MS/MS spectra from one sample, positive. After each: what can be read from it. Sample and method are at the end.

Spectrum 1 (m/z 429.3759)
strong (>30%): 429.375 [C29H49O2+ precursor]
medium (5-30%): 412.369 411.365 [C29H47O+ (loss of H2O)] 393.355 [C29H45+ (loss of 2 H2O)] 175.113 [C12H15O+] 159.117 [C12H15+] 157.101 [C12H13+] 147.117 [C11H15+] 95.087 [C7H11+]
weak (<5%): 149.134 [C11H17+] 145.102 [C11H13+] 135.117 [C10H15+] 133.102 [C10H13+] 109.103 [C8H13+]
Result: [M+H]+ of C29H48O2; a weak lead is CCC(CCC(C)C1CCC2C3C(=O)C=C4CC(O)CCC4(C)C3CCC12C)C(C)C or something close to it. Class: Steroids and steroid derivatives. (p = 0.51). RT 9.4 min.
Structure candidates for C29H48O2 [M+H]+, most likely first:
- CCC(CCC(C)C1CCC2C3C(=O)C=C4CC(O)CCC4(C)C3CCC12C)C(C)C (35%)
- CCC(CCC(C)C1CCC2C3C(C=O)=C4CC(O)CCC4(C)C3CCC12C)C(C)C (7%)
- Stigmastane-3,6-dione, CCC(CCC(C)C1CCC2C3CC(=O)C4CC(=O)CCC4(C)C3CCC12C)C(C)C (5%)
- other (53%)

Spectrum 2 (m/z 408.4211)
strong (>30%): 408.422 [C27H54NO+ precursor]
medium (5-30%): 184.171 [C11H22NO+] 156.139 [C9H18NO+]
weak (<5%): 242.247 [C15H32NO+] 185.174 85.103 [C6H13+] 83.089
Result: Ion formula probably C27H54NO+. (p = 0.63). RT 10.5 min.
Structure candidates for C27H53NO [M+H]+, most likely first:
- CCCCCCCCC=CCCCCCCCCCCCC(=O)NCCCCC (30%)
- other (70%)

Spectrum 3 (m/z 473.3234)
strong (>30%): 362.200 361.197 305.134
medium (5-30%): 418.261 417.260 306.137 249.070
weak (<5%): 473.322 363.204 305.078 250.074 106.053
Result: C29H46O3P+; most likely C29H45O3P as [M+H]+. No structure assigned. Some main peaks are unassigned, so the spectrum may be mixed. RT 9.3 min.

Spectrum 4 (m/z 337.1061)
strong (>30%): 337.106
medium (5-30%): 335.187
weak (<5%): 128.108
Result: Ion formula probably C18H18NaO5+. This scan alone may not settle the call. RT 9.6 min.

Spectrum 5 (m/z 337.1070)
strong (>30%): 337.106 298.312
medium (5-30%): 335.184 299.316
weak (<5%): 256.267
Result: Ion formula probably C18H18NaO5+. This scan alone may not settle the call. RT 9.1 min.

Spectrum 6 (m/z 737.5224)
strong (>30%): 438.290 157.123 [C9H17O2+] 117.092 [C6H13O2+] 99.082 [C6H11O+]
medium (5-30%): 505.336 [C25H50N2O6P+] 496.335 [C24H51NO7P+] 447.294 [C22H44N2O5P+] 429.287 409.272 389.253 380.247 215.163 [C12H23O3+] 175.135 115.076 [C6H11O2+]
Result: A weak lead: SM 36:6;O3, C41H73N2O7P, [M+H]+. This scan alone may not settle the call. (p = 0.69). RT 10.1 min.

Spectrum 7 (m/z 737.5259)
strong (>30%): 157.123 [C9H17O2+]
medium (5-30%): 496.334 [C24H51NO7P+] 467.310 438.290 429.284 409.268 371.240 233.176 215.164 [C12H23O3+] 175.133 [C9H19O3+] 158.127 117.092 [C6H13O2+] 115.075 [C6H11O2+] 99.082 [C6H11O+]
Result: A weak lead: SM 36:6;O3, C41H73N2O7P, [M+H]+. This scan alone may not settle the call. (p = 0.66). RT 10.1 min.

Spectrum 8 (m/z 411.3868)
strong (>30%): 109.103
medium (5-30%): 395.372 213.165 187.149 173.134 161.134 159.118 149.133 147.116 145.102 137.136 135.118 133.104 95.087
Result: Ion formula probably C26H51O3+. This scan alone may not settle the call. Some main peaks are unassigned, so the spectrum may be mixed. RT 9.3 min.

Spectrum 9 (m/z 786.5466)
strong (>30%): 786.546 [C44H78NNaO7P+ precursor]
weak (<5%): 737.505 679.465 621.422 563.381 505.336 447.294 389.252 233.176 [C12H25O4+] 186.125 [C11H17NNa+] 175.133 [C9H19O3+] 157.123 [C9H17O2+] 157.104 117.092 [C6H13O2+]
Result: A weak lead: PC O-36:6, C44H78NO7P, [M+Na]+. This ion alone may not settle the call. (p = 0.61). RT 9.6 min.

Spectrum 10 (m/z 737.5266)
strong (>30%): 157.123 [C9H17O2+]
medium (5-30%): 467.312 438.291 429.283 409.269 371.242 233.174 [C12H25O4+] 215.165 177.119 175.133 [C9H19O3+] 158.126 117.092 [C6H13O2+] 115.076 [C6H11O2+] 99.081 [C6H11O+]
Result: A weak lead: SM 36:6;O3, C41H73N2O7P, [M+H]+. This scan alone may not settle the call. (p = 0.63). RT 10.2 min.

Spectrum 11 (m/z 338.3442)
strong (>30%): 338.343 [C22H44NO+ precursor] 321.317 [C22H41O+ (loss of NH3)] 149.134 [C11H17+] 135.118 [C10H15+] 128.109 121.103 [C9H13+] 114.092 [C6H12NO+] 111.082 [C7H11O+] 107.087 [C8H11+] 100.077 [C5H10NO+] 97.102 [C7H13+] 97.066 [C6H9O+] 95.087 [C7H11+] 83.087 [C6H11+]
Result: A weak lead: FA 22:1 amide, C22H43NO, [M+H]+. (p = 0.98). RT 9.2 min.

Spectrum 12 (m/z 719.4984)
strong (>30%): 719.497 [C36H72NaO12+ precursor]
medium (5-30%): 157.123 [C9H17O2+]
weak (<5%): 717.481 717.154 716.814 429.286 [C21H42NaO7+] 233.177 [C12H25O4+] 215.165 [C12H23O3+] 177.117 175.134 [C9H19O3+] 158.126 117.091 [C6H13O2+] 115.077 99.081 [C6H11O+]
Result: Ion formula probably C36H72NaO12+. (p = 0.53). RT 9.9 min.
Structure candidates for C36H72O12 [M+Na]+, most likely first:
- C=CCOCC(C)OCC(C)OCC(C)OCC(C)OCC(C)OCC(C)OCC(C)OCC(C)OCC(C)OCC(C)OCC(C)O (in silico) (11%)
- other (89%)

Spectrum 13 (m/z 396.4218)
strong (>30%): 396.422 [C26H54NO+ precursor]
medium (5-30%): 172.170 [C10H22NO+]
weak (<5%): 394.402 284.295 [C18H38NO+] 256.264 [C16H34NO+] 228.233 [C14H30NO+] 200.202 [C12H26NO+] 173.173 159.117 147.117 145.102 133.101 109.101 [C8H13+] 95.087
Result: Ion formula probably C26H54NO+. (p = 0.76). RT 10.3 min.

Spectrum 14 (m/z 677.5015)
strong (>30%): 365.138 337.107 175.134 [C9H19O3+] 117.092 [C6H13O2+] 108.088
medium (5-30%): 675.457 366.143 338.109 233.176 [C12H25O4+] 157.124 [C9H17O2+] 137.108 [C8H13N2+] 115.076 [C6H11O2+] 99.081 [C6H11O+] 87.046 [C4H7O2+]
Result: Ion formula probably C37H70N2NaO7+. This scan alone may not settle the call. (p = 0.66). RT 9.0 min.
Structure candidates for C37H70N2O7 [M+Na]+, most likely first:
- CC(C)CCCCCCCCCCCC(=O)OC(CCCCCCCCCCCC(C)C)CC(=O)NCC(=O)NC(CO)C(=O)O (36%)
- other (64%)

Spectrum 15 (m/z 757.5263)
strong (>30%): 757.527 [C42H75N2NaO6P+ precursor]
weak (<5%): 737.511 679.462 621.424 563.383 505.339 447.297 389.255 233.177 186.126 175.134 157.123 [C9H17O2+] 157.105 117.092 [C6H13O2+]
Result: Ion formula probably C42H75N2NaO6P+. This ion alone may not settle the call. (p = 0.85). RT 9.4 min.

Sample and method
Organism: Homo sapiens
Acquired on: maXis
Preparation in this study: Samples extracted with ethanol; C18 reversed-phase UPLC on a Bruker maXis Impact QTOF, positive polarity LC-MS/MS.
Clinical group: healthy late preterm infant
Method: C18 RP-UPLC maXis Impact positive mode
Material: feces
Tags: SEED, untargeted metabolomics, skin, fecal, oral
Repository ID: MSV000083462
